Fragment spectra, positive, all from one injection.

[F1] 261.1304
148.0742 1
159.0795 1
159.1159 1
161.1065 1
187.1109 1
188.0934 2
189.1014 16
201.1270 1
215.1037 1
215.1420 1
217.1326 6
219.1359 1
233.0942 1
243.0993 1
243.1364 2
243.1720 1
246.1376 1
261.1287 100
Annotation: Composition C10H22NaO6+; not identified further. This ion alone may not settle the call. RT = 7.4 min

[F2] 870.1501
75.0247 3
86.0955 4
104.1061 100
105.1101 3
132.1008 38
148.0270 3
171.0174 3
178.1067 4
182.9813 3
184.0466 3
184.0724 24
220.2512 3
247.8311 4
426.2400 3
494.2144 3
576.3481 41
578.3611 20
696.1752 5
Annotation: Low-mass fragments fit 132.1008 C6H14NO2+, 104.1061 C5H14NO+. Often a marker: 104.1061 (choline); isomers are possible. RT = 8.6 min

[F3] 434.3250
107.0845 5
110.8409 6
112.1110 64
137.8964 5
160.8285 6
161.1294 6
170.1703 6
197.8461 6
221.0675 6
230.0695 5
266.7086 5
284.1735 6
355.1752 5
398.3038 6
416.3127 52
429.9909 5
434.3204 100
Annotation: Precursor loses H2O to 416.3127. Formula candidates: C26H44NO4+ (46% of fragment height). Top candidate: [M+H]+ of C26H43NO4. If C26H44NO4+: peaks explained: 416.3127 C26H42NO3+, 398.3038 C26H40NO2+, 112.1110 C7H14N+, 107.0845 C8H11+. RT = 9.0 min

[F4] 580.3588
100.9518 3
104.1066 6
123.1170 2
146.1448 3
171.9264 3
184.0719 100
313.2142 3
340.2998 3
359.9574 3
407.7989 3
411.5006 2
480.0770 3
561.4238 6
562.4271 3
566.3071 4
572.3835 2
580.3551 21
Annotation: Best ion formula, uncertain: C28H55NO9P+. Class: Glycerophospholipids. RT = 9.6 min.
Assigned peaks: m/z 104.1066 C5H14NO+; m/z 184.0719 C5H15NO4P+; m/z 580.3551 C28H55NO9P+ precursor

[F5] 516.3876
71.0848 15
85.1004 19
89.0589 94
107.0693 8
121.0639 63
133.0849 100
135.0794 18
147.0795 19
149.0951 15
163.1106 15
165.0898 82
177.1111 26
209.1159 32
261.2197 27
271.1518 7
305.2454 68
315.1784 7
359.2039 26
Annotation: [M+NH4]+ of C28H50O7; a weak lead is CCCCCCCCCCc1ccc(OCCOCCOCCOCCOCCOCCO)cc1 or something close to it. RT = 10.2 min.
Assigned peaks: m/z 71.0848 C5H11+; m/z 85.1004 C6H13+; m/z 107.0693 C4H11O3+; m/z 121.0639 C8H9O+; m/z 135.0794 C9H11O+; m/z 147.0795 C10H11O+; m/z 149.0951 C10H13O+; m/z 163.1106 C11H15O+; m/z 165.0898 C10H13O2+; m/z 209.1159 C12H17O3+; m/z 261.2197 C18H29O+; m/z 271.1518 C14H23O5+; m/z 315.1784 C16H27O6+; m/z 359.2039 C18H31O7+
Candidates for C28H50O7 [M+NH4]+, with the chance of each: CCCCCCCCCCc1ccc(OCCOCCOCCOCCOCCOCCO)cc1 0.30; CCCCCCCC(C)(C)c1ccc(OCCOCCOCCOCCOCCOCCO)cc1 (in silico) 0.03; not listed 0.67

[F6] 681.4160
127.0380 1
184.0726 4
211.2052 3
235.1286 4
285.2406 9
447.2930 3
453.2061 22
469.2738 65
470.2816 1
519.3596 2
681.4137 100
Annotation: No confident match or formula. RT = 10.5 min

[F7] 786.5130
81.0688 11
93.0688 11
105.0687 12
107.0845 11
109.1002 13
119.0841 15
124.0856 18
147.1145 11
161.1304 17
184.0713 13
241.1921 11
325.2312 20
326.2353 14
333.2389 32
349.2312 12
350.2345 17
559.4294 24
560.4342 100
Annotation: Best ion formula, uncertain: C45H72NO10+. RT = 11.0 min.
Assigned peaks: m/z 81.0688 C6H9+; m/z 93.0688 C7H9+; m/z 105.0687 C8H9+; m/z 107.0845 C8H11+; m/z 109.1002 C8H13+; m/z 119.0841 C9H11+; m/z 161.1304 C12H17+; m/z 184.0713 C9H12O4+•; m/z 560.4342 C42H56+•

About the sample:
Source given for the study: environmental samples
MS platform: LTQ Orbitrap Elite
Sample: material: seawater or river water, PPL solid-phase extract
Data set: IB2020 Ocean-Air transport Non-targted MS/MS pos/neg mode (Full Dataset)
